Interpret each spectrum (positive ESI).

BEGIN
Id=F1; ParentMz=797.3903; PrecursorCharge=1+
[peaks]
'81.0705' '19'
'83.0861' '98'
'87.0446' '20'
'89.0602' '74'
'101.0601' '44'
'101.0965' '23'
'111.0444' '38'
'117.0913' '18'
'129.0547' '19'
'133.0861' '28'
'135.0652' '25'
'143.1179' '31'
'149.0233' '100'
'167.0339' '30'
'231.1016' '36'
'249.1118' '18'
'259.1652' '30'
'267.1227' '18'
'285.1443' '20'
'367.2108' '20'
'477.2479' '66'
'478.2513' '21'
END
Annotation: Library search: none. Formula: undetermined. Low-mass fragments fit 117.0913 C6H13O2+, 111.0444 C6H7O2+, 101.0965 C6H13O+, 101.0601 C5H9O2+, 89.0602 C4H9O2+, 87.0446 C4H7O2+, 83.0861 C6H11+, 81.0705 C6H9+. RT 5.1 min.

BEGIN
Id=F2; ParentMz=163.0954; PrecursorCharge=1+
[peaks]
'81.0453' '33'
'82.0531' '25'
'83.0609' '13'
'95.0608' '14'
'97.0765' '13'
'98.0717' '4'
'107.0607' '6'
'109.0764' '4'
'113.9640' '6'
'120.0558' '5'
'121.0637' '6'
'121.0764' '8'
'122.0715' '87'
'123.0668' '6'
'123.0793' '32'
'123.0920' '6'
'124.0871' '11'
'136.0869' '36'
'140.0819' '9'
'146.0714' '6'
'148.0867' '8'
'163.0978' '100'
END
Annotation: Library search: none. Formula: undetermined. Low-mass fragments fit 124.0871 C6H10N3+, 97.0765 C5H9N2+, 95.0608 C5H7N2+, 83.0609 C4H7N2+, 81.0453 C4H5N2+. RT 7.7 min.

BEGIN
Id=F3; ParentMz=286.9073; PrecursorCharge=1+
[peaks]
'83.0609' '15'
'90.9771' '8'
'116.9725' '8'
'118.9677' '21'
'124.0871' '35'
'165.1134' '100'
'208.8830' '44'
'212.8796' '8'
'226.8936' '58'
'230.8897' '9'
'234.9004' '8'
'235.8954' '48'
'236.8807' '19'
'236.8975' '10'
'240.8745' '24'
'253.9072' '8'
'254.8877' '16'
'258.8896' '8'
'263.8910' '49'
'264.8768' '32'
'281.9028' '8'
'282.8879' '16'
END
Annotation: Likely inorganic or metal-containing ion. Confidence 0.80. RT 7.8 min.

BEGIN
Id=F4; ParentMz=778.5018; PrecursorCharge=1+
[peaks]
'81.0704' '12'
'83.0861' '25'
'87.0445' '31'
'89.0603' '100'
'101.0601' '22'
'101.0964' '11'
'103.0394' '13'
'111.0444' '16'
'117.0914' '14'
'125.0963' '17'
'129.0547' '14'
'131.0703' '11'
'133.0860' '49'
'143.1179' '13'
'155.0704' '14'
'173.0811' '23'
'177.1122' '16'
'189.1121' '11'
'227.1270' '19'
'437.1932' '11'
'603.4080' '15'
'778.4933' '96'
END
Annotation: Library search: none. Formula: undetermined. Low-mass fragments fit 125.0963 C8H13O+, 117.0914 C6H13O2+, 111.0444 C6H7O2+, 103.0394 C4H7O3+, 101.0964 C6H13O+, 101.0601 C5H9O2+, 89.0603 C4H9O2+, 87.0445 C4H7O2+, 83.0861 C6H11+, 81.0704 C6H9+. RT 4.9 min.

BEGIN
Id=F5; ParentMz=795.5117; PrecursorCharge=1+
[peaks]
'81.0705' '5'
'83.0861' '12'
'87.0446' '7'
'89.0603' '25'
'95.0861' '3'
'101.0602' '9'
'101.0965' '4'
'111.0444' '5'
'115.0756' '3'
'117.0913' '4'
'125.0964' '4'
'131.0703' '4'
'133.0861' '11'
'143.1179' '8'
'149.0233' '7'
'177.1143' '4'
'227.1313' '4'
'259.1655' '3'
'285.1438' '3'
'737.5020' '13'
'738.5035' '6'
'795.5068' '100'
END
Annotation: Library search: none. Formula: undetermined. Low-mass fragments fit 125.0964 C8H13O+, 117.0913 C6H13O2+, 115.0756 C6H11O2+, 111.0444 C6H7O2+, 101.0965 C6H13O+, 101.0602 C5H9O2+, 95.0861 C7H11+, 89.0603 C4H9O2+, 87.0446 C4H7O2+, 83.0861 C6H11+, 81.0705 C6H9+. RT 5.0 min.

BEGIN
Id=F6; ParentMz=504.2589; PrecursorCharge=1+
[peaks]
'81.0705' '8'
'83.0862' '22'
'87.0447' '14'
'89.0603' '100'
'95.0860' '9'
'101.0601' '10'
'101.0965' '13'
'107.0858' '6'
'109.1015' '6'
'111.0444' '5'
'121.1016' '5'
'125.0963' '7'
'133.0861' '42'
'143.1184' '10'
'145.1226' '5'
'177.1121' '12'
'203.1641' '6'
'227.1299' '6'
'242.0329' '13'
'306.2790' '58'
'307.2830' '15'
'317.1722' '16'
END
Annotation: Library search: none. Formula: undetermined. Low-mass fragments fit 145.1226 C8H17O2+, 143.1184 C7H15N2O+, 125.0963 C8H13O+, 121.1016 C9H13+, 111.0444 C6H7O2+, 109.1015 C8H13+, 107.0858 C8H11+, 101.0965 C6H13O+, 101.0601 C5H9O2+, 95.0860 C7H11+, 89.0603 C4H9O2+, 87.0447 C4H7O2+, 83.0862 C6H11+, 81.0705 C6H9+. RT 4.8 min.

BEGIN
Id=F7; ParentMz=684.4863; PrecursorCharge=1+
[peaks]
'81.0705' '3'
'83.0861' '2'
'85.1017' '3'
'87.0446' '11' = C4H7O2+
'89.0602' '15' = C4H9O2+
'95.0860' '2'
'97.0653' '2'
'99.0809' '3'
'101.0601' '15' = C5H9O2+
'103.0394' '18' = C4H7O3+
'115.0757' '9' = C6H11O2+
'117.0913' '15' = C6H13O2+
'131.0704' '4' = C6H11O3+
'133.0860' '9'
'175.1329' '6' = C9H19O3+
'177.1123' '3'
'233.1749' '3'
'283.2630' '100' = C18H35O2+
'284.2664' '22'
END
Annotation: Tentatively CCCCCCCCCCCCCCCC(=O)OCCOCCOCCOCCOCCOCCOCCOCCOCC(=O)O or a related isomer (C34H66O12, [M+NH4]+). Likely class: Carboxylic acids and derivatives. Confidence 0.69. RT 5.8 min.
Possible structures for C34H66O12 [M+NH4]+ (probability): 69% CCCCCCCCCCCCCCCC(=O)OCCOCCOCCOCCOCCOCCOCCOCCOCC(=O)O; 31% none of these

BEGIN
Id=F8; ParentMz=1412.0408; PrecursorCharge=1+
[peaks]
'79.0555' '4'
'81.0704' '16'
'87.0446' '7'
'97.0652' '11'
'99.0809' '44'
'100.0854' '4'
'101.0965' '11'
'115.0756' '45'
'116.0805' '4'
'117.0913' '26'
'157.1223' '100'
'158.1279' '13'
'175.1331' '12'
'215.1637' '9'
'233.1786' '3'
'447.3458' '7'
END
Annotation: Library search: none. Formula: undetermined. Low-mass fragments fit 117.0913 C6H13O2+, 115.0756 C6H11O2+, 101.0965 C6H13O+, 99.0809 C6H11O+, 97.0652 C6H9O+, 87.0446 C4H7O2+, 81.0704 C6H9+. RT 6.7 min.

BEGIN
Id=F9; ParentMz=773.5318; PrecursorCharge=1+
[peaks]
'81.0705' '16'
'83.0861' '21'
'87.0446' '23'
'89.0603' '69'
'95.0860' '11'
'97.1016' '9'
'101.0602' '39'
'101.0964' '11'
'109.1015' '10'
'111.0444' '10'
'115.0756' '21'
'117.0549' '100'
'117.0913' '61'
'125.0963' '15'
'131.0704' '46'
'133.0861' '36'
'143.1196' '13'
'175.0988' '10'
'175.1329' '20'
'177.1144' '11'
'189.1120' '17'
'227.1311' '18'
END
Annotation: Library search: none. Formula: undetermined. Low-mass fragments fit 131.0704 C6H11O3+, 125.0963 C8H13O+, 117.0913 C6H13O2+, 117.0549 C5H9O3+, 115.0756 C6H11O2+, 111.0444 C6H7O2+, 109.1015 C8H13+, 101.0964 C6H13O+, 101.0602 C5H9O2+, 97.1016 C7H13+, 95.0860 C7H11+, 89.0603 C4H9O2+, 87.0446 C4H7O2+, 83.0861 C6H11+, 81.0705 C6H9+. RT 5.0 min.

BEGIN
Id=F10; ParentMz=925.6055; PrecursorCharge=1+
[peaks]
'83.0861' '4'
'85.1017' '14' = C6H13+
'87.0446' '45' = C4H7O2+
'89.0602' '100' = C4H9O2+
'90.0635' '4'
'101.0601' '4' = C5H9O2+
'117.0912' '7' = C6H13O2+
'121.0649' '12' = C8H9O+
'131.0704' '12' = C6H11O3+
'133.0860' '60'
'134.0892' '5'
'135.0804' '4' = C9H11O+
'147.0804' '8' = C10H11O+
'149.0961' '8' = C10H13O+
'163.1117' '4'
'165.0908' '5' = C10H13O2+
'175.0968' '6' = C8H15O4+
'177.1122' '14'
'247.2054' '14' = C17H27O+
'248.2085' '3'
'291.2315' '17' = C19H31O2+
'292.2350' '3'
END
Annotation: [M+H]+ of C47H88O17; best candidate, uncertain: CCCCCCCCCc1ccc(OCCOCCOCCOCCOCCOCCOCCOCCOCCOCCOCCOCCOCCOCCOCCOCCO)cc1. Confidence 0.57. RT 5.4 min.
Possible structures for C47H88O17 [M+H]+ (probability): 57% CCCCCCCCCc1ccc(OCCOCCOCCOCCOCCOCCOCCOCCOCCOCCOCCOCCOCCOCCOCCOCCO)cc1; 43% none of these

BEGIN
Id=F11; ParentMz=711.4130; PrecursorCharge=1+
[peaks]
'87.0446' '23' = C4H7O2+
'89.0602' '85' = C4H9O2+
'90.0635' '4'
'91.0547' '7' = C7H7+
'93.0704' '20' = C7H9+
'95.0496' '6' = C6H7O+
'101.0601' '4' = C5H9O2+
'117.0913' '8' = C6H13O2+
'121.0650' '100' = C8H9O+
'122.0682' '9'
'131.0703' '7' = C6H11O3+
'133.0860' '52'
'134.0893' '4'
'135.0805' '3'
'147.0804' '9' = C10H11O+
'149.0961' '4' = C10H13O+
'165.0910' '35' = C10H13O2+
'166.0942' '4'
'177.1120' '11'
'209.1171' '9' = C12H17O3+
'227.1262' '4'
'447.3461' '4'
END
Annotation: [M+H]+ of C34H62O15; best candidate, uncertain: OCCOCCOCCOCCOCCOCCOCCOCCOCCOCCOCCOCCOCCOCCOc1ccccc1. Likely class: Phenol ethers. Confidence 0.62. RT 5.4 min.
Possible structures for C34H62O15 [M+H]+ (probability): 62% OCCOCCOCCOCCOCCOCCOCCOCCOCCOCCOCCOCCOCCOCCOc1ccccc1; 38% none of these

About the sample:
Listed for the study as a whole: Homo sapiens, environmental samples
Acquired on: Orbitrap (Q-Exactive)
Preparation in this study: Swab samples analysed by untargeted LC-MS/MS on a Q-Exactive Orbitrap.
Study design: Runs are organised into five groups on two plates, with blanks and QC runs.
Run details: material: swab
